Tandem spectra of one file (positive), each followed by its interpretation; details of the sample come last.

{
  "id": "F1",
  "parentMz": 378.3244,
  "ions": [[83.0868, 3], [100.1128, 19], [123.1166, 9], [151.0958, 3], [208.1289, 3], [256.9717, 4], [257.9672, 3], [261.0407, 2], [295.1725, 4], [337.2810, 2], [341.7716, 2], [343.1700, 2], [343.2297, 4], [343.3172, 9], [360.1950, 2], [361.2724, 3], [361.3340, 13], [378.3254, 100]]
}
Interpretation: By mass alone: 123.1166 C9H15+, 100.1128 C6H14N+. It comes off at 3.1 min.

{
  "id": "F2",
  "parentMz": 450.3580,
  "ions": [[59.0626, 10], [119.0841, 4], [131.0849, 8, "C10H11+"], [133.0999, 5], [145.1004, 7, "C11H13+"], [159.1167, 5, "C12H15+"], [173.1340, 5], [175.1470, 5], [211.1466, 5], [243.2113, 5, "C18H27+"], [323.2723, 10, "C24H35+"], [341.2840, 40, "C24H37O+"], [359.2962, 7, "C24H39O2+"], [368.2870, 18], [390.2665, 6], [415.3175, 15], [433.3320, 91, "C27H45O4+"], [450.3550, 100, "C27H48NO4+ precursor"]]
}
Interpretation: Likely the lipid MG 24:5 (C27H44O4, [M+NH4]+). It comes off at 3.1 min.

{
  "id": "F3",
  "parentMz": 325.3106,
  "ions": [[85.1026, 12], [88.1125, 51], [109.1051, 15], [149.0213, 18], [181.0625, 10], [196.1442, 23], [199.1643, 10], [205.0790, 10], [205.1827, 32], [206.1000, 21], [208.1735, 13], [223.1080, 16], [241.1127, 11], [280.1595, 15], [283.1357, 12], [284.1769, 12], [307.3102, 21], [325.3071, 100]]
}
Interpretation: By mass alone: 88.1125 C5H14N+. It comes off at 3.1 min.

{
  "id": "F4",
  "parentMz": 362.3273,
  "ions": [[57.0722, 4], [71.0868, 4], [81.0705, 2], [83.0860, 2], [85.1010, 3], [95.0858, 5, "C7H11+"], [97.1011, 2], [109.1007, 3], [123.1161, 3], [235.2413, 2], [253.2522, 29, "C17H33O+"], [271.2628, 8, "C17H35O2+"], [327.2889, 100, "C20H39O3+"], [345.2993, 51, "C20H41O4+"], [362.3268, 16, "C20H44NO4+ precursor"]]
}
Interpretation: Likely the lipid MG 17:0 (C20H40O4, [M+NH4]+). It comes off at 3.1 min.

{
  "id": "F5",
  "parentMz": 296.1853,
  "ions": [[121.0283, 4], [149.0227, 100, "C8H5O3+"], [205.0854, 16], [279.1586, 18, "C16H23O4+"]]
}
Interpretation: [M+NH4]+ of C16H22O4; probably Dibutyl phthalate, CCCCOC(=O)c1ccccc1C(=O)OCCCC or a near isomer. Likely class: Benzene and substituted derivatives. It comes off at 3.2 min.
Possible structures for C16H22O4 [M+NH4]+ (probability): Dibutyl phthalate, CCCCOC(=O)c1ccccc1C(=O)OCCCC: 45% | Diisobutyl phthalate, CC(C)COC(=O)c1ccccc1C(=O)OCC(C)C: 3% | not listed: 52%

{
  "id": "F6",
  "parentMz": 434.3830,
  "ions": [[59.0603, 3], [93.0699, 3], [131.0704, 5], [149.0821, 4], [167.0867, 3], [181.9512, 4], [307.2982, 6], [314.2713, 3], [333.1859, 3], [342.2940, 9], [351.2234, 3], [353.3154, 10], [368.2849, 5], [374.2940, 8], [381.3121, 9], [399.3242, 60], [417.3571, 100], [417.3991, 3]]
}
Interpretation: Neutral losses: NH3 to 417.3571. By mass alone: 131.0704 C6H11O3+. It comes off at 3.2 min.

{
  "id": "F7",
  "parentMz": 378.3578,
  "ions": [[57.0737, 4], [71.0878, 3], [85.1031, 3], [89.0609, 7], [100.1116, 30], [135.0590, 2], [137.0829, 4], [151.0931, 12], [171.1152, 3], [211.1299, 3], [214.9538, 3], [257.9695, 4], [315.1847, 5], [325.2165, 4], [325.2941, 3], [343.2553, 3], [361.2324, 3], [361.3308, 100, "C21H45O4+"]]
}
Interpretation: Best ion formula, uncertain: C21H48NO4+. It comes off at 3.3 min.

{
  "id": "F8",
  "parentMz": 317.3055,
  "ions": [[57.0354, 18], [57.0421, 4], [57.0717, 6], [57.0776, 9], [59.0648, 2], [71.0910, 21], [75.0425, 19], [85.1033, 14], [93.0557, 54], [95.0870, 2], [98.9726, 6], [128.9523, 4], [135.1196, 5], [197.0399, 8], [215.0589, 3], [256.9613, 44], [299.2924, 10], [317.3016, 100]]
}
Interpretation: Best ion formula, uncertain: C19H41O3+. A better scan would help confirm this. It comes off at 3.3 min.

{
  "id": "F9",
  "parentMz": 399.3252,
  "ions": [[129.0533, 2], [175.0131, 5], [175.1127, 3], [191.1059, 4, "C12H15O2+"], [199.0729, 4], [251.1741, 2], [269.1901, 3, "C19H25O+"], [289.2533, 2, "C20H33O+"], [299.1645, 5], [338.9703, 6], [339.2954, 3], [363.2997, 8], [363.3217, 3], [371.3418, 2], [381.3129, 29, "C27H41O+"], [381.3600, 3], [382.3359, 4], [399.3252, 100, "C27H43O2+ precursor"]]
}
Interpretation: Best ion formula, uncertain: C27H43O2+. Likely class: Steroids and steroid derivatives. It comes off at 3.3 min.
Possible structures (probability): Calcitriol, C=C1C(=CC=C2CCCC3(C)C2CCC3C(C)CCCC(C)(C)O)CC(O)CC1O as [M+H-H2O]+: 30% | CC(C)CCCC(C)C1CCC2C3=CC=C4CC(O)C5OC5C4(C)C3CCC21C as [M+H]+: 12% | Tacalcitol, C=C1C(=CC=C2CCCC3(C)C2CCC3C(C)CCC(O)C(C)C)CC(O)CC1O as [M+H-H2O]+: 12% | not listed: 46%

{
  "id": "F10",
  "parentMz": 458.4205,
  "ions": [[88.0770, 3], [88.1126, 94, "C5H14N+"], [173.0407, 4], [286.1759, 3], [339.3281, 11], [391.3459, 4], [398.2888, 15], [399.2496, 3], [405.3604, 3], [409.3293, 7], [409.3764, 2], [423.2956, 3], [423.3060, 3], [423.3886, 4], [441.3276, 3], [441.3554, 4], [441.3712, 2], [458.4199, 100, "C27H56NO4+ precursor"]]
}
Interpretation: Best ion formula, uncertain: C27H56NO4+. A better scan would help confirm this. It comes off at 3.4 min.

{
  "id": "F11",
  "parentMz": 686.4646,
  "ions": [[113.1325, 2], [149.0225, 32, "C8H5O3+"], [167.0344, 7, "C8H7O4+"], [205.0858, 8, "C12H13O3+"], [261.1462, 3], [279.1585, 34, "C16H23O4+"], [391.2838, 100, "C24H39O4+"], [408.3017, 8], [686.4661, 17, "C40H64NO8+ precursor"]]
}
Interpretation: Best ion formula, uncertain: C40H64NO8+. This ion alone may not settle the call. It comes off at 3.4 min.

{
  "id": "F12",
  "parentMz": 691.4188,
  "ions": [[301.1413, 31, "C16H22NaO4+"], [413.2674, 100], [691.4196, 32, "C40H60NaO8+ precursor"]]
}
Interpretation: Best ion formula, uncertain: C40H60NaO8+. It comes off at 3.4 min.

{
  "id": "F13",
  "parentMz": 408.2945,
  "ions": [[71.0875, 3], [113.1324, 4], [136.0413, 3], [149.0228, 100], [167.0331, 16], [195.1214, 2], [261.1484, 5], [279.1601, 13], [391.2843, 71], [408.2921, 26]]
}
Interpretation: Best ion formula, uncertain: C24H42NO2S+. A better scan would help confirm this. Much of the strong signal is not assigned to this ion. It comes off at 3.4 min.

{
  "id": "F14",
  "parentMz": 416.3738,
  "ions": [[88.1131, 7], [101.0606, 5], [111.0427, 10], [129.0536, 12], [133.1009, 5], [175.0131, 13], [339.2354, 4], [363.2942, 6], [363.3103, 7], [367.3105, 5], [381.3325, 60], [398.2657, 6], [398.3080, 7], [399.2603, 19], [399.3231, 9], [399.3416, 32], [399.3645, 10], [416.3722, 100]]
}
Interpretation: Best ion formula, uncertain: C24H50NO4+. It comes off at 3.4 min.

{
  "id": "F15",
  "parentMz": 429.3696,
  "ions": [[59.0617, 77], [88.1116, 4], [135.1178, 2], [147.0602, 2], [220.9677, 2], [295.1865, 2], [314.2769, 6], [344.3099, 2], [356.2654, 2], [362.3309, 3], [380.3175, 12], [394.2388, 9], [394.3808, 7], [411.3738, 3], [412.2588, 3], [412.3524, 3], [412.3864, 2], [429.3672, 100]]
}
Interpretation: Ion formula C24H49N2O4+; adduct and structure open. This ion alone may not settle the call. It comes off at 3.4 min.

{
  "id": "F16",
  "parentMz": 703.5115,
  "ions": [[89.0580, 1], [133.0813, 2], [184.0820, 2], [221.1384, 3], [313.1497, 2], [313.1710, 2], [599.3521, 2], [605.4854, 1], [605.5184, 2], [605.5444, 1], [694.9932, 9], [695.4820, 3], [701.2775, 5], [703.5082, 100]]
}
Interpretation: Best ion formula, uncertain: C40H72NaO8+. This ion alone may not settle the call. It comes off at 3.4 min.

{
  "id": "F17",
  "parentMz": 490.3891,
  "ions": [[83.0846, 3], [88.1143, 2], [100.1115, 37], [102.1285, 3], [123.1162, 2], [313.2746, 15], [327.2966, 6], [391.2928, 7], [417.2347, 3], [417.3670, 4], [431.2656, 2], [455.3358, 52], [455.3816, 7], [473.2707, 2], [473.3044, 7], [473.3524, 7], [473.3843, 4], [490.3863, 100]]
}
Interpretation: Best ion formula, uncertain: C30H52NO4+. A better scan would help confirm this. It comes off at 3.4 min.

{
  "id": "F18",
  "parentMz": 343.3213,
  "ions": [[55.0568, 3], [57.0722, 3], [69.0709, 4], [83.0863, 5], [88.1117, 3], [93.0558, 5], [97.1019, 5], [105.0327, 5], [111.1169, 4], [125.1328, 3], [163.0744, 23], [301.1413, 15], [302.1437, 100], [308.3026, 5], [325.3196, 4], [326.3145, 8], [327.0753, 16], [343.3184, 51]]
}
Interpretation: Ion formula C21H43O3+; adduct and structure open. Much of the strong signal is not assigned to this ion. It comes off at 3.5 min.

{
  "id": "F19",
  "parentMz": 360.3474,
  "ions": [[55.0564, 4], [57.0351, 5], [57.0729, 4], [69.0710, 8], [75.0450, 5, "C3H7O2+"], [83.0860, 8, "C6H11+"], [93.0549, 8, "C3H9O3+"], [97.1017, 12, "C7H13+"], [105.0336, 13], [111.1177, 10, "C8H15+"], [125.1325, 6, "C9H17+"], [139.1493, 4], [163.0750, 55], [251.2708, 6], [301.1402, 15], [342.3658, 8], [343.1536, 12], [343.3213, 100, "C21H43O3+"]]
}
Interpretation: Tentatively the lipid MG O-18:1 (C21H42O3, [M+NH4]+). It comes off at 3.5 min.

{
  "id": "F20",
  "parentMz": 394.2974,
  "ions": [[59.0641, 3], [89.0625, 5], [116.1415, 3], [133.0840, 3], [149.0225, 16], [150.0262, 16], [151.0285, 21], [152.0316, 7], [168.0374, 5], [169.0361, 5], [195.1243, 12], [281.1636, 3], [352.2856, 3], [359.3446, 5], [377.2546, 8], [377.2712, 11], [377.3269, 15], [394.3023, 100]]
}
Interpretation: Neutral losses: NH3 to 377.2712, C2H2O to 352.2856. It comes off at 3.6 min.

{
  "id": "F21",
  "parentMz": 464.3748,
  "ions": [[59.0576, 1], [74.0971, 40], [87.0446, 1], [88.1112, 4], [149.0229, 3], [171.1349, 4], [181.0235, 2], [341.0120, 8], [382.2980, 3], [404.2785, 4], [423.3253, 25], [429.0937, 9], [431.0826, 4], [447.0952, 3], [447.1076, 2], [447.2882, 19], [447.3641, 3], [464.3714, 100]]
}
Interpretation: Best ion formula, uncertain: C28H50NO4+. A better scan would help confirm this. It comes off at 3.6 min.

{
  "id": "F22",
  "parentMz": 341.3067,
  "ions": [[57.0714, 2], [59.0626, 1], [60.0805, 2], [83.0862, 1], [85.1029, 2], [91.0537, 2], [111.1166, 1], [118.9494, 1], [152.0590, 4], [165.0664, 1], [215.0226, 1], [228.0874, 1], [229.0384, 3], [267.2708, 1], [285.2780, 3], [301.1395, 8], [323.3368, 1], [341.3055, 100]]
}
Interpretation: Ion formula C21H41O3+; adduct and structure open. A better scan would help confirm this. It comes off at 3.6 min.

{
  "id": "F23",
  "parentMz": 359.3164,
  "ions": [[57.0702, 5, "C4H9+"], [71.0865, 6], [81.0708, 3], [85.1040, 2], [95.0847, 4, "C7H11+"], [97.1065, 3], [109.0940, 5], [163.0767, 2], [249.2598, 4], [267.2689, 17, "C18H35O+"], [285.2806, 7], [298.9518, 4], [301.1408, 10], [315.3403, 3], [341.3043, 100, "C21H41O3+"], [341.3706, 7], [342.0958, 21], [342.3096, 16]]
}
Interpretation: Tentatively the lipid MG 18:0 (C21H42O4, [M+H]+). A better scan would help confirm this. It comes off at 3.6 min.

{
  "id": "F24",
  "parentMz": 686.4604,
  "ions": [[113.1324, 2], [149.0224, 33, "C8H5O3+"], [167.0332, 8, "C8H7O4+"], [205.0854, 9, "C12H13O3+"], [261.1505, 3], [279.1586, 35, "C16H23O4+"], [391.2841, 100, "C24H39O4+"], [408.3125, 4], [686.4705, 13]]
}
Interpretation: Best ion formula, uncertain: C40H64NO8+. This ion alone may not settle the call. It comes off at 3.7 min.

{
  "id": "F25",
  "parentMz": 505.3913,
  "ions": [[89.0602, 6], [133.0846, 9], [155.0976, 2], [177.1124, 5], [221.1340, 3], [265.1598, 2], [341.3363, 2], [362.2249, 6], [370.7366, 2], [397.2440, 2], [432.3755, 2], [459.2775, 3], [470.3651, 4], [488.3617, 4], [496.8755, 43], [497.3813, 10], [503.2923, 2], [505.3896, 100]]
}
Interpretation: Neutral losses: NH3 to 488.3617. By mass alone: 89.0602 C4H9O2+. It comes off at 3.7 min.

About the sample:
Organism: Mus musculus
Run details: genotype: RAGE knockout; method: QTOF positive mode; treatment: palmitate + oleate; material: macrophages
Data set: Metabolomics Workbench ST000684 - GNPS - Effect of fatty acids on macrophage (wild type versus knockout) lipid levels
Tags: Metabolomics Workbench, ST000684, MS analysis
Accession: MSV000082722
